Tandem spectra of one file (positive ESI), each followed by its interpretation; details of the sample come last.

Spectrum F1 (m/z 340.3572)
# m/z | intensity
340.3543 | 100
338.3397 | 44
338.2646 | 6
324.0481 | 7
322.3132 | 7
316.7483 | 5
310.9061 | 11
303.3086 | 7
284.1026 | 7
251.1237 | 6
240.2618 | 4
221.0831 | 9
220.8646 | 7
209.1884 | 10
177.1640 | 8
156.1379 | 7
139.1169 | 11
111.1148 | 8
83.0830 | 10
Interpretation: Tentative composition C22H46NO+. This scan alone may not settle the call. Observed at 379 s.

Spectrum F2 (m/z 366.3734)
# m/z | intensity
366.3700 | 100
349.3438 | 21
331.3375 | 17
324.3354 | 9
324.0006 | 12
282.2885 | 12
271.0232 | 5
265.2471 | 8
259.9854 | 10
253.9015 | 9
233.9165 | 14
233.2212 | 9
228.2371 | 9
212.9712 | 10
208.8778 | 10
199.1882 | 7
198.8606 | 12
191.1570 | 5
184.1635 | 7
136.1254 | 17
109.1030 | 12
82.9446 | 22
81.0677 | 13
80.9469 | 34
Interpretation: Tentative composition C24H48NO+. This scan alone may not settle the call. Observed at 381 s.

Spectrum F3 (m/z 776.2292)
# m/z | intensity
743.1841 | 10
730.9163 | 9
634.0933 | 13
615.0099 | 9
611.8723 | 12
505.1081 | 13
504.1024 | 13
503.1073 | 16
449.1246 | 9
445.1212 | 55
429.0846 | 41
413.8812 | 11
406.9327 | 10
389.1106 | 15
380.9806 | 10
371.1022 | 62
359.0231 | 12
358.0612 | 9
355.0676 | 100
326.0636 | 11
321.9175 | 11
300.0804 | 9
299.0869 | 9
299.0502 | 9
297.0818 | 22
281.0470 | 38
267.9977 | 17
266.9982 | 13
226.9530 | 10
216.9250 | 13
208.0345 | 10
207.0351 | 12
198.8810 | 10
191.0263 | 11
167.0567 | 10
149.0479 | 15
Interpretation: Likely siloxane background ion. This scan alone may not settle the call. Observed at 385 s.

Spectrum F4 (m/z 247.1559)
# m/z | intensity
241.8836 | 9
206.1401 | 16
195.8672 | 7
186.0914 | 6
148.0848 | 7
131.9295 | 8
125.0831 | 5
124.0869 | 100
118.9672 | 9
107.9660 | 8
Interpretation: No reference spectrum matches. Tentative formulas, best first: C13H19N4O+ 0.29. Observed at 391 s.

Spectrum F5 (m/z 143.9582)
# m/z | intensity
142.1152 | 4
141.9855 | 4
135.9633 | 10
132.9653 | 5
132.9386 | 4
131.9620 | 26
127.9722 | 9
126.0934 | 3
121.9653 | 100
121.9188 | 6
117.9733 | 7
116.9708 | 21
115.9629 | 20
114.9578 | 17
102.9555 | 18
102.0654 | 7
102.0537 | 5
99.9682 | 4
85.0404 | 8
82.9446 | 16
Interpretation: Likely inorganic or metal-containing ion. This scan alone may not settle the call. Observed at 392 s.

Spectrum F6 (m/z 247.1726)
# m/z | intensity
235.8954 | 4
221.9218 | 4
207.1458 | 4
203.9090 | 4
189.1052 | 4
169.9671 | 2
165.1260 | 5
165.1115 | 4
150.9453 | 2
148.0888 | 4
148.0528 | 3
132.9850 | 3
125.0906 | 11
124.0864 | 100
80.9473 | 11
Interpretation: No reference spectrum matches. Tentative formulas, best first: C13H27O2S+ 0.10. Observed at 403 s.

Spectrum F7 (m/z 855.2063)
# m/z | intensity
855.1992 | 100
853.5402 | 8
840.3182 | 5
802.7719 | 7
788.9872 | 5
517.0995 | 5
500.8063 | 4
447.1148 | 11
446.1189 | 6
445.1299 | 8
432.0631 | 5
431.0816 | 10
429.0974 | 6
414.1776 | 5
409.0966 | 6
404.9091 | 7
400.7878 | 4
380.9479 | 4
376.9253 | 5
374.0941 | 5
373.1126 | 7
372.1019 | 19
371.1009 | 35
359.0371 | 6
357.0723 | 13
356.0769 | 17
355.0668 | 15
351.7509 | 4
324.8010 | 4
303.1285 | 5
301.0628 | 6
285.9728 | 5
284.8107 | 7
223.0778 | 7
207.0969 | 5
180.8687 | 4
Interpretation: Tentative composition C42H40NaO18+. This scan alone may not settle the call. Observed at 408 s.
Peak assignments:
- 207.0969 = C10H16NaO3+
- 303.1285 = C10H23O10+
- 371.1009 = C25H16NaO2+
- 855.1992 = precursor

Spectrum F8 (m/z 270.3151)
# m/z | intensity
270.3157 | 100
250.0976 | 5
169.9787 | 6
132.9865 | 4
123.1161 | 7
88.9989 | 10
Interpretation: Tentative composition C18H40N+. Observed at 417 s.

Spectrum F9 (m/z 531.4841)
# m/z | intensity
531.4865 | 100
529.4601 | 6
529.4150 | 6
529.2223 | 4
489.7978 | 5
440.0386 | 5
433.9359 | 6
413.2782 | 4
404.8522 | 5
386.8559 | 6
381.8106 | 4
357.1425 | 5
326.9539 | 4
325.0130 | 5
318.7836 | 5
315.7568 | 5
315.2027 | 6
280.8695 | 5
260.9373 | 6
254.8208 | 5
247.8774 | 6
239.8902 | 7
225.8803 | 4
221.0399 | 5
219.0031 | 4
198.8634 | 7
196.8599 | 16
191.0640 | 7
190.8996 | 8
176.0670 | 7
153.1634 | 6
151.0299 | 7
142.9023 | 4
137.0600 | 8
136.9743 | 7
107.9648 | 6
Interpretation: The ion is C32H64N2NaO2+. This ion alone may not settle the call. Observed at 424 s.

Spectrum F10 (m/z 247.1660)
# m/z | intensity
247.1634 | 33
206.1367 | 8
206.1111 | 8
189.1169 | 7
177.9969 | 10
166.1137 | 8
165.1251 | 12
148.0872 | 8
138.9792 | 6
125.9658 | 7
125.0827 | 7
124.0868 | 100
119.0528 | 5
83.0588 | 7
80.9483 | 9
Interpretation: Tentative composition C12H19N6+. This scan alone may not settle the call. Observed at 434 s.
Peak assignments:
- 83.0588 = C4H7N2+
- 124.0868 = C6H10N3+
- 125.0827 = C5H9N4+
- 148.0872 = C8H10N3+
- 247.1634 = precursor

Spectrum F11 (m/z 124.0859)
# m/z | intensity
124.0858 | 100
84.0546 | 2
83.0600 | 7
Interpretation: Tentative composition C6H10N3+. Possibly formed in the source. Observed at 439 s.
Peak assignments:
- 83.0600 = C4H7N2+
- 84.0546 = C3H6N3+
- 124.0858 = precursor

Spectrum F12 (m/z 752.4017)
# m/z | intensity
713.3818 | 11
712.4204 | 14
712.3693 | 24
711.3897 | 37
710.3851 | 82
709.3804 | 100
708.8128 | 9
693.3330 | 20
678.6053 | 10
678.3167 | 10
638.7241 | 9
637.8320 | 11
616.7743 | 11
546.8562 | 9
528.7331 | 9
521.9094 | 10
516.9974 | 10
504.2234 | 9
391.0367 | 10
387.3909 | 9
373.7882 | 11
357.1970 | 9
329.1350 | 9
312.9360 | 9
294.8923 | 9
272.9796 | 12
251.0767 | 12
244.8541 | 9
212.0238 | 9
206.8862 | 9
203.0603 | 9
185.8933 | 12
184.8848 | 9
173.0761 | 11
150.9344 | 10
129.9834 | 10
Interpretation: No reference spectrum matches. No confident formula. Mass differences fit C2H2O to 710.3851. Observed at 441 s.

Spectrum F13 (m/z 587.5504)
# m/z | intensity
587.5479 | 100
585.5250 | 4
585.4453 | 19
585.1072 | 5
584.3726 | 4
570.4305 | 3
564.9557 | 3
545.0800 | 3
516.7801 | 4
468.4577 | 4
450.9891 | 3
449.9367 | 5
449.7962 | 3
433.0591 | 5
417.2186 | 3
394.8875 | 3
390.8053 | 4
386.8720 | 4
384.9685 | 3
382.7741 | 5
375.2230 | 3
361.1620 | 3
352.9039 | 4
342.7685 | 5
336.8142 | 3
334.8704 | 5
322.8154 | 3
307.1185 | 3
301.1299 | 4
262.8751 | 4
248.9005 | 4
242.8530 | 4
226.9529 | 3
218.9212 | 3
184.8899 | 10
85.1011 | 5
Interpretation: The ion is C36H72N2NaO2+. This ion alone may not settle the call. Observed at 445 s.

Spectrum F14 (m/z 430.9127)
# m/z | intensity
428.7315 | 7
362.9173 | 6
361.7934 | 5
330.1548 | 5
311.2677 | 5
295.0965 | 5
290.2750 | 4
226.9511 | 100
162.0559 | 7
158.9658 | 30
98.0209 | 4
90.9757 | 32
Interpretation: Likely inorganic or metal-containing ion. Observed at 448 s.

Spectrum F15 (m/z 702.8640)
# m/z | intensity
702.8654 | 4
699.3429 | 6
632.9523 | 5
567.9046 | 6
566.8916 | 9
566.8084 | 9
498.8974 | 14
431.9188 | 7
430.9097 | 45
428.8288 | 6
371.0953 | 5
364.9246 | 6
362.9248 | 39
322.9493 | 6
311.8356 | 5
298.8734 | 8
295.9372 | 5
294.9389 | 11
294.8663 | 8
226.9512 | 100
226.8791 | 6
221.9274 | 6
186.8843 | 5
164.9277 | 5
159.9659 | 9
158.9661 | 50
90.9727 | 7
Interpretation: Reads as salt cluster ion (C10H6O16F6Na9+). Observed at 449 s.

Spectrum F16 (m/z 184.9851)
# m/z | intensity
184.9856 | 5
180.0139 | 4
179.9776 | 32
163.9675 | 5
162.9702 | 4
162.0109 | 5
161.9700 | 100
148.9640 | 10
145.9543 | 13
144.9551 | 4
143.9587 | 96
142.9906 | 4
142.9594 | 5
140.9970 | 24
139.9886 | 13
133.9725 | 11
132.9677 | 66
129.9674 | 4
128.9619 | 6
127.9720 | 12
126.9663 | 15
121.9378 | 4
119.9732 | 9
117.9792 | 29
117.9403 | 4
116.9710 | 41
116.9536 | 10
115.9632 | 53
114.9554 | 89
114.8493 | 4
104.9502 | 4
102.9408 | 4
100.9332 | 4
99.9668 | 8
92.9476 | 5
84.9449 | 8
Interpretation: Likely inorganic or metal-containing ion. Observed at 452 s.

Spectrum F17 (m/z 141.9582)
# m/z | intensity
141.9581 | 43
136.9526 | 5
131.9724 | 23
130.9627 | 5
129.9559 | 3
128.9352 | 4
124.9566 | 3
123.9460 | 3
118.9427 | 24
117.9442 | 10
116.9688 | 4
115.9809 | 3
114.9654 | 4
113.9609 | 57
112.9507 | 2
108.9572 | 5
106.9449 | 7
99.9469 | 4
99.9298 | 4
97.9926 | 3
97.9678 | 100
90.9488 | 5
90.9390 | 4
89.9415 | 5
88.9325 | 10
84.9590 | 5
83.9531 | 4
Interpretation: Likely inorganic or metal-containing ion. Observed at 456 s.

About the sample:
Sample origin: Homo sapiens
Acquired on: maXis
Study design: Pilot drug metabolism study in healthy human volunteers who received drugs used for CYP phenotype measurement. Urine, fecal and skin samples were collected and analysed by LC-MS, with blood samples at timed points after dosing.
Title: DrugMetabolism
MassIVE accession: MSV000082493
